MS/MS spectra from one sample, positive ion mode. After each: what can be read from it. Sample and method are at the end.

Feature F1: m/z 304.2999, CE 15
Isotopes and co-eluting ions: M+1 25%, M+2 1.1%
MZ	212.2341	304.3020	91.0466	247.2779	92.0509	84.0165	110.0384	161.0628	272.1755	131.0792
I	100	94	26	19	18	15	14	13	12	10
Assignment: Tentatively Benzododecinium, CCCCCCCCCCCC[N+](C)(C)Cc1ccccc1 or a related isomer (C21H38N, [M]+). Elutes at 11.1 min.
Candidates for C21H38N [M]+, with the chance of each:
- Benzododecinium, CCCCCCCCCCCC[N+](C)(C)Cc1ccccc1 44%
- none of these 56%
Peaks:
- m/z 92.0509 C6H6N+
- m/z 212.2341 C14H30N+
- m/z 304.3020 C21H38N+ precursor

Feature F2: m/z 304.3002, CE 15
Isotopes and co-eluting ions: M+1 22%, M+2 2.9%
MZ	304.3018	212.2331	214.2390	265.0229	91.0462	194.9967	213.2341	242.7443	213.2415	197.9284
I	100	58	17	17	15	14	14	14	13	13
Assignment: Ion formula probably C21H38N+. Some main peaks are unassigned, so the spectrum may be mixed. Elutes at 11.2 min.

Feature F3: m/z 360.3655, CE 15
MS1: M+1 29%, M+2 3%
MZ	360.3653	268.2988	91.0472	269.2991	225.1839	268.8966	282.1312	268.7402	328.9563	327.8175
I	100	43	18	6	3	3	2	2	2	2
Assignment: Tentatively Cetalkonium, CCCCCCCCCCCCCCCC[N+](C)(C)Cc1ccccc1 or a related isomer (C25H46N, [M]+). A better scan would help confirm this. Elutes at 11.2 min.
Candidates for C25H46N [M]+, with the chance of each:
- Cetalkonium, CCCCCCCCCCCCCCCC[N+](C)(C)Cc1ccccc1 58%
- none of these 42%
Peaks:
- m/z 268.2988 C18H38N+
- m/z 360.3653 C25H46N+ precursor

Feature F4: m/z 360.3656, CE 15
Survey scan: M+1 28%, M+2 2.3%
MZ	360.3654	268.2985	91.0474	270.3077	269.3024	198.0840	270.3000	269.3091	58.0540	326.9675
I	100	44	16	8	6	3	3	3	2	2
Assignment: Tentatively Cetalkonium, CCCCCCCCCCCCCCCC[N+](C)(C)Cc1ccccc1 or a related isomer (C25H46N, [M]+). A better scan would help confirm this. Elutes at 11.0 min.
Candidates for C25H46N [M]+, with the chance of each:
- Cetalkonium, CCCCCCCCCCCCCCCC[N+](C)(C)Cc1ccccc1 58%
- benzyl-diethyl-tetradecylazanium, CCCCCCCCCCCCCC[N+](CC)(CC)Cc1ccccc1 3%
- none of these 39%
Peaks:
- m/z 268.2985 C18H38N+

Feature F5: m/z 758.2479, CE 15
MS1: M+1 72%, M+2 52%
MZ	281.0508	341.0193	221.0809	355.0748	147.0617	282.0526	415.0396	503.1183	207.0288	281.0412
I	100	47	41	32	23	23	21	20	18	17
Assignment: Reads as siloxane background ion. A better scan would help confirm this. Elutes at 11.0 min.

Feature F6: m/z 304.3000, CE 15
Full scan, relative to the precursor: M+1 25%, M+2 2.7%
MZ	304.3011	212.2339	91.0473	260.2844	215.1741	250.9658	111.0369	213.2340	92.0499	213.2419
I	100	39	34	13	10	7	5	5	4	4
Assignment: Composition C21H38N+; not identified further. A better scan would help confirm this. Elutes at 11.0 min.

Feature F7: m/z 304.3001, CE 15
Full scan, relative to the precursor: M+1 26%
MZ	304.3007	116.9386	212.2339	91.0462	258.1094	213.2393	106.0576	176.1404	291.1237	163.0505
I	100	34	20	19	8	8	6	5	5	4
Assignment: Composition C21H38N+; not identified further. A better scan would help confirm this. Elutes at 11.0 min.

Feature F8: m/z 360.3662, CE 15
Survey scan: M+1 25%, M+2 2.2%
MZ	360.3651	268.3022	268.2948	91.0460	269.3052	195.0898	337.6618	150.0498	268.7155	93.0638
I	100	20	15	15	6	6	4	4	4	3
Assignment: Ion formula probably C25H46N+. A better scan would help confirm this. Elutes at 11.0 min.

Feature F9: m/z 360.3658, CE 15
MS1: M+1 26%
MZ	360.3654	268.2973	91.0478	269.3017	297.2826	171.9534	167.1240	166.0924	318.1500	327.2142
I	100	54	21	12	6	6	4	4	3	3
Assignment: Tentatively Cetalkonium, CCCCCCCCCCCCCCCC[N+](C)(C)Cc1ccccc1 or a related isomer (C25H46N, [M]+). A better scan would help confirm this. Elutes at 11.0 min.
Candidates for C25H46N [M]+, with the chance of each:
- Cetalkonium, CCCCCCCCCCCCCCCC[N+](C)(C)Cc1ccccc1 58%
- benzyl-diethyl-tetradecylazanium, CCCCCCCCCCCCCC[N+](CC)(CC)Cc1ccccc1 3%
- none of these 39%
Peaks:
- m/z 268.2973 C18H38N+

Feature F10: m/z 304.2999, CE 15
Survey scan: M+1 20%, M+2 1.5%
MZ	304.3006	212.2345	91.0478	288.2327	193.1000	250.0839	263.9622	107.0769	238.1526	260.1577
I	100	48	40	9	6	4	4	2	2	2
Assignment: Tentatively Benzododecinium, CCCCCCCCCCCC[N+](C)(C)Cc1ccccc1 or a related isomer (C21H38N, [M]+). Elutes at 10.9 min.

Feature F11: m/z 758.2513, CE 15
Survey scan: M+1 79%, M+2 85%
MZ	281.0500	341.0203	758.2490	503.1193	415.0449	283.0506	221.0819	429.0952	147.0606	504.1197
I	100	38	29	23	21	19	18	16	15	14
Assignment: Reads as siloxane background ion. A better scan would help confirm this. Elutes at 11.0 min.

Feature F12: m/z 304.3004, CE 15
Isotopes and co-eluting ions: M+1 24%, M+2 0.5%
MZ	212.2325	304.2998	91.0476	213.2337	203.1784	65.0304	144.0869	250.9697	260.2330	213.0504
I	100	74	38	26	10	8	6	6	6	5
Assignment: Composition C21H38N+; not identified further. A better scan would help confirm this. Some main peaks are unassigned, so the spectrum may be mixed. Elutes at 11.0 min.

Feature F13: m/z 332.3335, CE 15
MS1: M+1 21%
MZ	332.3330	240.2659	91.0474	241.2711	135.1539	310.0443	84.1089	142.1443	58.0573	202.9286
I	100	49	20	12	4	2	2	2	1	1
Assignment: Likely Benzyl-dimethyl-tetradecylammonium, CCCCCCCCCCCCCC[N+](C)(C)Cc1ccccc1 or a close isomer (C23H42N, [M]+). A better scan would help confirm this. Elutes at 11.0 min.
Candidates, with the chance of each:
- Benzyl-dimethyl-tetradecylammonium, CCCCCCCCCCCCCC[N+](C)(C)Cc1ccccc1 as [M]+ 36%
- Piptamine(antibiotic), CCCCCCCCCCCCCCCN(C)Cc1ccccc1 as [M+H]+ 4%
- N-benzylhexadecan-1-amine, CCCCCCCCCCCCCCCCNCc1ccccc1 as [M+H]+ 4%
- none of these 56%
Peaks:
- m/z 240.2659 C16H34N+
- m/z 332.3330 C23H42N+ precursor

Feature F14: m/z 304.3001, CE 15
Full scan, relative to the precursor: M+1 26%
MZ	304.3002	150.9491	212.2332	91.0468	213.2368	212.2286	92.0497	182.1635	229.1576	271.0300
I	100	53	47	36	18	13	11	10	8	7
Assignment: Composition C21H38N+; not identified further. A better scan would help confirm this. Some main peaks are unassigned, so the spectrum may be mixed. Elutes at 11.0 min.

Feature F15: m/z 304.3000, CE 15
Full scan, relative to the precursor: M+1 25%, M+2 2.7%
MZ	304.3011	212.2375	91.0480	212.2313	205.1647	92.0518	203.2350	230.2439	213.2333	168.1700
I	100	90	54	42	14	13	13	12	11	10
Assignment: Composition C21H38N+; not identified further. A better scan would help confirm this. Elutes at 11.0 min.

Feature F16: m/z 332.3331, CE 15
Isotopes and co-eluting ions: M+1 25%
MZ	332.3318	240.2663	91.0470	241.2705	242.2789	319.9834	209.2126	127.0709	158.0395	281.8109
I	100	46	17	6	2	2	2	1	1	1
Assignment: Tentatively Benzyl-dimethyl-tetradecylammonium, CCCCCCCCCCCCCC[N+](C)(C)Cc1ccccc1 or a related isomer (C23H42N, [M]+). A better scan would help confirm this. Elutes at 11.0 min.
Candidates, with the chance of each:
- Benzyl-dimethyl-tetradecylammonium, CCCCCCCCCCCCCC[N+](C)(C)Cc1ccccc1 as [M]+ 53%
- N-benzylhexadecan-1-amine, CCCCCCCCCCCCCCCCNCc1ccccc1 as [M+H]+ 9%
- Piptamine(antibiotic), CCCCCCCCCCCCCCCN(C)Cc1ccccc1 as [M+H]+ 3%
- none of these 35%
Peaks:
- m/z 240.2663 C16H34N+
- m/z 332.3318 C23H42N+ precursor

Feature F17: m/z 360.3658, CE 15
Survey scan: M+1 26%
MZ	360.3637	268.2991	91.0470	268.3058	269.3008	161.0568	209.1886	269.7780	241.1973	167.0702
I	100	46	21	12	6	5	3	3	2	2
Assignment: Tentatively Cetalkonium, CCCCCCCCCCCCCCCC[N+](C)(C)Cc1ccccc1 or a related isomer (C25H46N, [M]+). A better scan would help confirm this. Elutes at 11.0 min.
Candidates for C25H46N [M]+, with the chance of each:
- Cetalkonium, CCCCCCCCCCCCCCCC[N+](C)(C)Cc1ccccc1 58%
- benzyl-diethyl-tetradecylazanium, CCCCCCCCCCCCCC[N+](CC)(CC)Cc1ccccc1 3%
- none of these 39%
Peaks:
- m/z 268.2991 C18H38N+
- m/z 360.3637 C25H46N+ precursor

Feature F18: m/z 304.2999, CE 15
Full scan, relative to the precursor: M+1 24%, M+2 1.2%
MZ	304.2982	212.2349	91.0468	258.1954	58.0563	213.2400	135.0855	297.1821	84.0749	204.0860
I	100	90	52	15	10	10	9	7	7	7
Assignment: Tentatively Benzododecinium, CCCCCCCCCCCC[N+](C)(C)Cc1ccccc1 or a related isomer (C21H38N, [M]+). Elutes at 11.1 min.
Candidates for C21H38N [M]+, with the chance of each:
- Benzododecinium, CCCCCCCCCCCC[N+](C)(C)Cc1ccccc1 44%
- none of these 56%
Peaks:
- m/z 212.2349 C14H30N+
- m/z 304.2982 C21H38N+ precursor

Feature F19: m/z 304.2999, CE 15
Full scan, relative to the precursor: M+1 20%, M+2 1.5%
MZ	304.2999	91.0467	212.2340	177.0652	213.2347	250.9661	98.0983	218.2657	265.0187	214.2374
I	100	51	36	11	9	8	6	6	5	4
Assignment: Ion formula probably C21H38N+. A better scan would help confirm this. Elutes at 10.9 min.

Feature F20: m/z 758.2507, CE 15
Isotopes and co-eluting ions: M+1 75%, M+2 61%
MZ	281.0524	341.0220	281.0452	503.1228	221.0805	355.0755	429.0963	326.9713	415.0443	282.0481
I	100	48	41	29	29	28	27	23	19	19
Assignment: Reads as siloxane background ion. A better scan would help confirm this. Elutes at 11.1 min.

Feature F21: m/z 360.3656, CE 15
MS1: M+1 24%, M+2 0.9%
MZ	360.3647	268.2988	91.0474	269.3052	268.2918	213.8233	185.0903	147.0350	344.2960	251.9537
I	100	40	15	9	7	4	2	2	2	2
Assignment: Tentatively Cetalkonium, CCCCCCCCCCCCCCCC[N+](C)(C)Cc1ccccc1 or a related isomer (C25H46N, [M]+). A better scan would help confirm this. Elutes at 11.1 min.
Candidates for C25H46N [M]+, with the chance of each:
- Cetalkonium, CCCCCCCCCCCCCCCC[N+](C)(C)Cc1ccccc1 58%
- none of these 42%
Peaks:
- m/z 268.2988 C18H38N+
- m/z 360.3647 C25H46N+ precursor

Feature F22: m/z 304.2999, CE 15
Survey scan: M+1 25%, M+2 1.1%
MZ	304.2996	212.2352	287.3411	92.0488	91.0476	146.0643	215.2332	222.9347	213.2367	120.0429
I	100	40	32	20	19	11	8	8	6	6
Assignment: Tentatively Benzododecinium, CCCCCCCCCCCC[N+](C)(C)Cc1ccccc1 or a related isomer (C21H38N, [M]+). Elutes at 11.1 min.

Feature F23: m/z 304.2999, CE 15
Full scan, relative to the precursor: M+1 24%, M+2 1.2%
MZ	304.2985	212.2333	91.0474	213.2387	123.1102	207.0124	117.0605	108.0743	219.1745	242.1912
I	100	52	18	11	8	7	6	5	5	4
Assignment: Ion formula probably C21H38N+. Elutes at 11.2 min.

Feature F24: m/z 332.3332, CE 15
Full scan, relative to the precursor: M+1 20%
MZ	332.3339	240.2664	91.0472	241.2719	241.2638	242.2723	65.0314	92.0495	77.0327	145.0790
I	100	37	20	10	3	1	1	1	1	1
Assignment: Likely Benzyl-dimethyl-tetradecylammonium, CCCCCCCCCCCCCC[N+](C)(C)Cc1ccccc1 or a close isomer (C23H42N, [M]+). A better scan would help confirm this. Elutes at 10.9 min.
Candidates, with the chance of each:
- Benzyl-dimethyl-tetradecylammonium, CCCCCCCCCCCCCC[N+](C)(C)Cc1ccccc1 as [M]+ 36%
- Piptamine(antibiotic), CCCCCCCCCCCCCCCN(C)Cc1ccccc1 as [M+H]+ 4%
- N-benzylhexadecan-1-amine, CCCCCCCCCCCCCCCCNCc1ccccc1 as [M+H]+ 4%
- none of these 56%
Peaks:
- m/z 240.2664 C16H34N+

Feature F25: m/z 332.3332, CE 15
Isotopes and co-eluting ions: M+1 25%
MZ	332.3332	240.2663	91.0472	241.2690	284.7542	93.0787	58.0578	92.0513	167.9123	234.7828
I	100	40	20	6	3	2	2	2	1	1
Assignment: Likely Benzyl-dimethyl-tetradecylammonium, CCCCCCCCCCCCCC[N+](C)(C)Cc1ccccc1 or a close isomer (C23H42N, [M]+). A better scan would help confirm this. Elutes at 10.9 min.
Candidates, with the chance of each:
- Benzyl-dimethyl-tetradecylammonium, CCCCCCCCCCCCCC[N+](C)(C)Cc1ccccc1 as [M]+ 36%
- Piptamine(antibiotic), CCCCCCCCCCCCCCCN(C)Cc1ccccc1 as [M+H]+ 4%
- N-benzylhexadecan-1-amine, CCCCCCCCCCCCCCCCNCc1ccccc1 as [M+H]+ 4%
- none of these 56%
Peaks:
- m/z 240.2663 C16H34N+
- m/z 332.3332 C23H42N+ precursor

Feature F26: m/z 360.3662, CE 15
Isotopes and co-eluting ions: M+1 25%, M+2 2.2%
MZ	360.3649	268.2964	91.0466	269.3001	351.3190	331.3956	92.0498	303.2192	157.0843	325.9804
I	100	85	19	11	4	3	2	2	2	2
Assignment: Tentatively Cetalkonium, CCCCCCCCCCCCCCCC[N+](C)(C)Cc1ccccc1 or a related isomer (C25H46N, [M]+). A better scan would help confirm this. Elutes at 11.0 min.
Candidates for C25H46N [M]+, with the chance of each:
- Cetalkonium, CCCCCCCCCCCCCCCC[N+](C)(C)Cc1ccccc1 58%
- none of these 42%
Peaks:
- m/z 268.2964 C18H38N+
- m/z 360.3649 C25H46N+ precursor

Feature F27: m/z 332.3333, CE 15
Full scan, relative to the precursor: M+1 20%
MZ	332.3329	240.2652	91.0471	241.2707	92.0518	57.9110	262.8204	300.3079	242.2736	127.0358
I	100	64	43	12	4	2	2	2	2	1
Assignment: Tentatively Benzyl-dimethyl-tetradecylammonium, CCCCCCCCCCCCCC[N+](C)(C)Cc1ccccc1 or a related isomer (C23H42N, [M]+). A better scan would help confirm this. Elutes at 11.1 min.
Candidates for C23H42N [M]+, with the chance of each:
- Benzyl-dimethyl-tetradecylammonium, CCCCCCCCCCCCCC[N+](C)(C)Cc1ccccc1 50%
- none of these 50%
Peaks:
- m/z 240.2652 C16H34N+
- m/z 332.3329 C23H42N+ precursor

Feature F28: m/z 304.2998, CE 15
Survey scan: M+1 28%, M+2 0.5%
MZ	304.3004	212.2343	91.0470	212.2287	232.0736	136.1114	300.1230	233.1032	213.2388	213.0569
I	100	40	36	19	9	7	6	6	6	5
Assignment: Likely Benzododecinium, CCCCCCCCCCCC[N+](C)(C)Cc1ccccc1 or a close isomer (C21H38N, [M]+). Elutes at 10.9 min.

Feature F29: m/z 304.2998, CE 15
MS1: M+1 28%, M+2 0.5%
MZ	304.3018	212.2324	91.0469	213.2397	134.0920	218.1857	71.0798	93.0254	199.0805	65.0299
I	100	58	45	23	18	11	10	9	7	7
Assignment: Composition C21H38N+; not identified further. A better scan would help confirm this. Some main peaks are unassigned, so the spectrum may be mixed. Elutes at 10.9 min.

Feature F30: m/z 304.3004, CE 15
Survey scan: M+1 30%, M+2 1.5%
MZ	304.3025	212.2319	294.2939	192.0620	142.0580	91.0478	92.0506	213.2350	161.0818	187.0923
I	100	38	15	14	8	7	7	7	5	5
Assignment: Composition C21H38N+; not identified further. A better scan would help confirm this. Elutes at 11.1 min.

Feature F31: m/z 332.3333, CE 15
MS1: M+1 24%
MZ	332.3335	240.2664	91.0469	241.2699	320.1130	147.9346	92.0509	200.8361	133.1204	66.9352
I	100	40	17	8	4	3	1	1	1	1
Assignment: Likely Benzyl-dimethyl-tetradecylammonium, CCCCCCCCCCCCCC[N+](C)(C)Cc1ccccc1 or a close isomer (C23H42N, [M]+). A better scan would help confirm this. Elutes at 11.0 min.
Candidates, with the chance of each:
- Benzyl-dimethyl-tetradecylammonium, CCCCCCCCCCCCCC[N+](C)(C)Cc1ccccc1 as [M]+ 36%
- Piptamine(antibiotic), CCCCCCCCCCCCCCCN(C)Cc1ccccc1 as [M+H]+ 4%
- N-benzylhexadecan-1-amine, CCCCCCCCCCCCCCCCNCc1ccccc1 as [M+H]+ 4%
- none of these 56%
Peaks:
- m/z 240.2664 C16H34N+
- m/z 332.3335 C23H42N+ precursor

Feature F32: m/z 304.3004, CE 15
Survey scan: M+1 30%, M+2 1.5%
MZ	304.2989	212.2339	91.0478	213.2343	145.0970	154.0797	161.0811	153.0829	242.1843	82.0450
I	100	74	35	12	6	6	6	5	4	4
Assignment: Benzododecinium, CCCCCCCCCCCC[N+](C)(C)Cc1ccccc1 or a close isomer (C21H38N, [M]+). A better scan would help confirm this. Elutes at 11.1 min.
Candidates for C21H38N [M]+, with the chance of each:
- Benzododecinium, CCCCCCCCCCCC[N+](C)(C)Cc1ccccc1 91%
- none of these 9%
Peaks:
- m/z 212.2339 C14H30N+
- m/z 304.2989 C21H38N+ precursor

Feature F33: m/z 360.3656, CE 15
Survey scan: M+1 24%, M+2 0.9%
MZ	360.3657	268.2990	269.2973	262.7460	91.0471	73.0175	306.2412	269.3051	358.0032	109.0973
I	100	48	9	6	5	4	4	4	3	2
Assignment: Ranked ion formulas (unconfirmed): C25H46N+ (score 0.16, explains 30%). Elutes at 11.1 min.

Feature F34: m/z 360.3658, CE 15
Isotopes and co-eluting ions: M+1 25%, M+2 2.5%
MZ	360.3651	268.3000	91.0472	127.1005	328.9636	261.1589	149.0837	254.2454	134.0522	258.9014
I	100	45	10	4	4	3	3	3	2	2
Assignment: Tentatively Cetalkonium, CCCCCCCCCCCCCCCC[N+](C)(C)Cc1ccccc1 or a related isomer (C25H46N, [M]+). A better scan would help confirm this. Elutes at 10.9 min.
Candidates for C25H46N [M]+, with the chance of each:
- Cetalkonium, CCCCCCCCCCCCCCCC[N+](C)(C)Cc1ccccc1 57%
- benzyl-diethyl-tetradecylazanium, CCCCCCCCCCCCCC[N+](CC)(CC)Cc1ccccc1 3%
- none of these 40%
Peaks:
- m/z 268.3000 C18H38N+
- m/z 360.3651 C25H46N+ precursor

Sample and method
MS platform: Waters SYNAPT G2-S
